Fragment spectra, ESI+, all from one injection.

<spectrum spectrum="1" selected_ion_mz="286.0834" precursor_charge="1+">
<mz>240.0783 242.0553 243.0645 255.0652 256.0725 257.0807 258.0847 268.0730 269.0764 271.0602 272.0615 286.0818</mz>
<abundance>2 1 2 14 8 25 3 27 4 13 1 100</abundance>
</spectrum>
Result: No confident formula. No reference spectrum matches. RT 4.8 min.

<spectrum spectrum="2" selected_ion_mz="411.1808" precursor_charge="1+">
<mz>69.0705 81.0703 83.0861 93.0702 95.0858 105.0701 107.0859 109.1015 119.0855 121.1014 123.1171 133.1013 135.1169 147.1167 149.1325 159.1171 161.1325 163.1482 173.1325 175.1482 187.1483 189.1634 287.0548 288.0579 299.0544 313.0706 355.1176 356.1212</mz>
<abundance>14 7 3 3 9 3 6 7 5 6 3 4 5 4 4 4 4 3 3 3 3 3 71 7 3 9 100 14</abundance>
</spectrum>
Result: By mass alone: 109.1015 C8H13+, 107.0859 C8H11+, 95.0858 C7H11+, 81.0703 C6H9+, 69.0705 C5H9+. No confident formula. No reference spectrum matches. RT 6.6 min.

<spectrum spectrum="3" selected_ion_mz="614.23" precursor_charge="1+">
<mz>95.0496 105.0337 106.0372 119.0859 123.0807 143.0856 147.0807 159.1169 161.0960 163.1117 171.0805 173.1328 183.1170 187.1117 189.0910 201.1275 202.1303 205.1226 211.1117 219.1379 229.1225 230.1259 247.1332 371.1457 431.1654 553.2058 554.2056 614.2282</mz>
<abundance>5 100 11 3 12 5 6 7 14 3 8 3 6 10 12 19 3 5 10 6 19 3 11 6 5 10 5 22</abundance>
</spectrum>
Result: C30H38NaO12+; most likely C30H38O12 as [M+Na]+. No structure assigned. What was isolated is the M+1 isotope of that ion. Estimated probability 0.83. RT 4.8 min.

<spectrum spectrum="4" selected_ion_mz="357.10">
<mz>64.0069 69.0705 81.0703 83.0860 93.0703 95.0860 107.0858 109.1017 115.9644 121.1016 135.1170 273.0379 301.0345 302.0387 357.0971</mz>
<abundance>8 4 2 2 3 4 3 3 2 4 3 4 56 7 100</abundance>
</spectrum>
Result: By mass alone: 109.1017 C8H13+, 107.0858 C8H11+, 95.0860 C7H11+, 69.0705 C5H9+. No confident formula. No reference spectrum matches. RT 6.3 min.

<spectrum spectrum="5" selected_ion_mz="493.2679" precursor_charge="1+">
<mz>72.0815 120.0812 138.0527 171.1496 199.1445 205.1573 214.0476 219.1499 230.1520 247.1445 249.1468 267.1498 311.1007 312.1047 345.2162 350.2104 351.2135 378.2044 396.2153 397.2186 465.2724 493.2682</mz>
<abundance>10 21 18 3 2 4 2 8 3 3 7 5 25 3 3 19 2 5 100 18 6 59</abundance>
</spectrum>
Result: By mass alone: 120.0812 C8H10N+, 72.0815 C4H10N+. Commonly read as 120.0812 (phenylalanine immonium), though other structures fit. No confident formula. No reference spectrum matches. RT 5.0 min.

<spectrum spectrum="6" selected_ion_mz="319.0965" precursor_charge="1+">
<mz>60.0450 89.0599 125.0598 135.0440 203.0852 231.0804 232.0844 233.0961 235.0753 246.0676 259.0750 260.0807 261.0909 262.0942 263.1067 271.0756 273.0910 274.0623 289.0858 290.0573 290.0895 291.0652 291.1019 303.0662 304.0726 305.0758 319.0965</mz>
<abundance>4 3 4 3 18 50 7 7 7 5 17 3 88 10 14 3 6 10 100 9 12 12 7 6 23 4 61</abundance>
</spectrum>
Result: No confident formula. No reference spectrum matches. RT 4.8 min.

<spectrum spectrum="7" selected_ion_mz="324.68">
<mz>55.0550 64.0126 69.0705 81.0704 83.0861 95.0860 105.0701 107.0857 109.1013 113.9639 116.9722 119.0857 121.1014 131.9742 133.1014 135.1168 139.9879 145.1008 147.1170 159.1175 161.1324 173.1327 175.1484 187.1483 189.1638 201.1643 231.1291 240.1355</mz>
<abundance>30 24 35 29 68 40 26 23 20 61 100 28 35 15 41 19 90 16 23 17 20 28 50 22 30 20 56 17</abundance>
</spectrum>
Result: By mass alone: 119.0857 C9H11+, 109.1013 C8H13+, 107.0857 C8H11+, 105.0701 C8H9+, 95.0860 C7H11+, 83.0861 C6H11+, 81.0704 C6H9+, 69.0705 C5H9+, 55.0550 C4H7+. No confident formula. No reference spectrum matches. RT 6.4 min.

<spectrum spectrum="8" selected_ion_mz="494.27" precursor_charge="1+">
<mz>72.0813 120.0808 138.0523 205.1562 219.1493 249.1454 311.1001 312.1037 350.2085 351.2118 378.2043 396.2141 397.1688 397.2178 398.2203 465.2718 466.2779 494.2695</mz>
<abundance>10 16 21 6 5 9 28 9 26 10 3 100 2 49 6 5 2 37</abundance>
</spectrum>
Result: By mass alone: 120.0808 C8H10N+, 72.0813 C4H10N+. Commonly read as 120.0808 (phenylalanine immonium), though other structures fit. No confident formula. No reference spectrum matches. RT 5.0 min.

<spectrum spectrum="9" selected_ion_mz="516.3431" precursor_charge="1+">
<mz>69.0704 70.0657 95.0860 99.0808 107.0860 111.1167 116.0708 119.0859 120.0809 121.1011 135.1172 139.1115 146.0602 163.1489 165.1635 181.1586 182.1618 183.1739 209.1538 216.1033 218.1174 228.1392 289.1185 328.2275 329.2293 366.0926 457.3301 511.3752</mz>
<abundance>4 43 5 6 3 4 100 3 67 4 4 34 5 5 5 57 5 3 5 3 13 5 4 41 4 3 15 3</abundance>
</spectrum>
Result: By mass alone: 165.1635 C12H21+, 120.0809 C8H10N+, 116.0708 C5H10NO2+, 99.0808 C6H11O+, 95.0860 C7H11+, 70.0657 C4H8N+. Commonly read as 120.0809 (phenylalanine immonium), 70.0657 (proline immonium), though other structures fit. No confident formula. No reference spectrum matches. RT 5.0 min.

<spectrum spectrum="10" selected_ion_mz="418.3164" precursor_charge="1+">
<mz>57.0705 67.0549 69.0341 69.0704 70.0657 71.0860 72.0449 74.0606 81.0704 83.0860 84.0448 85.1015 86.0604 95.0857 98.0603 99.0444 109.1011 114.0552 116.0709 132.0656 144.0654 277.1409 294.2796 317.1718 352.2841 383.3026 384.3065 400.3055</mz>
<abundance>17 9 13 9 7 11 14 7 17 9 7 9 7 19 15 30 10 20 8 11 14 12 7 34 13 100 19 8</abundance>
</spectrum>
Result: By mass alone: 144.0654 C6H10NO3+, 132.0656 C5H10NO3+, 116.0709 C5H10NO2+, 114.0552 C5H8NO2+, 109.1011 C8H13+, 99.0444 C5H7O2+, 98.0603 C5H8NO+, 95.0857 C7H11+, 86.0604 C4H8NO+, 85.1015 C6H13+, 84.0448 C4H6NO+, 83.0860 C6H11+, 81.0704 C6H9+, 74.0606 C3H8NO+, 72.0449 C3H6NO+, 71.0860 C5H11+, 70.0657 C4H8N+, 69.0704 C5H9+, 69.0341 C4H5O+, 67.0549 C5H7+, 57.0705 C4H9+. No confident formula. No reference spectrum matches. RT 6.1 min.

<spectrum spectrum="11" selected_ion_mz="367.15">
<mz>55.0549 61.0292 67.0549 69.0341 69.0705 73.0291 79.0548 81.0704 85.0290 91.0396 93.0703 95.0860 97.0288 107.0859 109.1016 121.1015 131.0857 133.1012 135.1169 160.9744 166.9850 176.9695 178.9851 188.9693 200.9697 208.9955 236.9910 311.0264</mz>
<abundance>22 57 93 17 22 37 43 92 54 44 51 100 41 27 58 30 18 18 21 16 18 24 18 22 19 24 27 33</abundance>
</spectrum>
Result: By mass alone: 131.0857 C10H11+, 109.1016 C8H13+, 107.0859 C8H11+, 97.0288 C5H5O2+, 95.0860 C7H11+, 93.0703 C7H9+, 91.0396 C3H7O3+, 85.0290 C4H5O2+, 81.0704 C6H9+, 79.0548 C6H7+, 73.0291 C3H5O2+, 69.0705 C5H9+, 69.0341 C4H5O+, 67.0549 C5H7+, 61.0292 C2H5O2+, 55.0549 C4H7+. No confident formula. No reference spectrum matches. RT 5.3 min.

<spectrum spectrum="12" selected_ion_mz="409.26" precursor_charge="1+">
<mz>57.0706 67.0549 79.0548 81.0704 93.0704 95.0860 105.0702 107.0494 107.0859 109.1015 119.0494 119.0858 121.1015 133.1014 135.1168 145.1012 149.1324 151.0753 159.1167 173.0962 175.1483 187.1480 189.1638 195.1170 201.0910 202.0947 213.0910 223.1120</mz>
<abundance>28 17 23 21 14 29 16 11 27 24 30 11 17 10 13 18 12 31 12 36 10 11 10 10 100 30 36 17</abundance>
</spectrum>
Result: By mass alone: 159.1167 C12H15+, 149.1324 C11H17+, 145.1012 C11H13+, 119.0858 C9H11+, 109.1015 C8H13+, 107.0859 C8H11+, 107.0494 C7H7O+, 105.0702 C8H9+, 95.0860 C7H11+, 93.0704 C7H9+, 81.0704 C6H9+, 79.0548 C6H7+, 67.0549 C5H7+, 57.0706 C4H9+. No confident formula. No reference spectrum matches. RT 6.3 min.

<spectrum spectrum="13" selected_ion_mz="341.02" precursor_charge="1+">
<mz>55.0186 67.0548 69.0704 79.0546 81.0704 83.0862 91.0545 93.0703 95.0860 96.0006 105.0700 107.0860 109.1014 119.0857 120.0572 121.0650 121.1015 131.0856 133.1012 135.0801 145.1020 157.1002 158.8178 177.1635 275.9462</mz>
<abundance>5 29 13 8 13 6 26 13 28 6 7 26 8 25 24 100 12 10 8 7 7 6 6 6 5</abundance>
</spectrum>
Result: By mass alone: 131.0856 C10H11+, 121.0650 C8H9O+, 119.0857 C9H11+, 109.1014 C8H13+, 107.0860 C8H11+, 105.0700 C8H9+, 95.0860 C7H11+, 93.0703 C7H9+, 91.0545 C7H7+, 83.0862 C6H11+, 81.0704 C6H9+, 79.0546 C6H7+, 69.0704 C5H9+, 67.0548 C5H7+, 55.0186 C3H3O+. Commonly read as 91.0545 (benzyl or tropylium), though other structures fit. No confident formula. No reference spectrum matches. RT 5.5 min.

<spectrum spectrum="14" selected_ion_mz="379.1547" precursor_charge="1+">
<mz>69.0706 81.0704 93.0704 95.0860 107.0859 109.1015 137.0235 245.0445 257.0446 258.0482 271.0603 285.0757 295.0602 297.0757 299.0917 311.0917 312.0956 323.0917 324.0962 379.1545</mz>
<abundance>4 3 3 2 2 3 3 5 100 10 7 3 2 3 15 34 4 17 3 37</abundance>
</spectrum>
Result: No confident formula. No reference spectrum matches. RT 6.8 min.

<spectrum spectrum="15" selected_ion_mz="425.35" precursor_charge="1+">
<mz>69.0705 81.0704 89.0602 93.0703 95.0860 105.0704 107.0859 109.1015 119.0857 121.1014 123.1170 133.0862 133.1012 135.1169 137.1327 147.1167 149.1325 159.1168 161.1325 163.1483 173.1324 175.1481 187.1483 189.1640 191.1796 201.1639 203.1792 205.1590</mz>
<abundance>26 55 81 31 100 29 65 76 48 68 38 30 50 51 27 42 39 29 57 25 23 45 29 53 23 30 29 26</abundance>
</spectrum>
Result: By mass alone: 173.1324 C13H17+, 163.1483 C12H19+, 161.1325 C12H17+, 159.1168 C12H15+, 149.1325 C11H17+, 147.1167 C11H15+, 137.1327 C10H17+, 123.1170 C9H15+, 119.0857 C9H11+, 109.1015 C8H13+, 107.0859 C8H11+, 105.0704 C8H9+, 95.0860 C7H11+, 93.0703 C7H9+, 89.0602 C4H9O2+, 81.0704 C6H9+, 69.0705 C5H9+. Commonly read as 89.0602 (polyethylene glycol unit), though other structures fit. No confident formula. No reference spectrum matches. RT 6.6 min.

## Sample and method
Organism: Euphorbiaceae
Acquired on: Q-Exactive Plus
Preparation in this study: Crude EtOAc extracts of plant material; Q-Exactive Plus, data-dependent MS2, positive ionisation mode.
Sample metadata: setting: New Caledonia; extract: ethyl acetate; material: plant crude extract; method: Q-Exactive Plus, ddMS2, positive mode
Study: New Caledonian Euphorbiaceae part1
MassIVE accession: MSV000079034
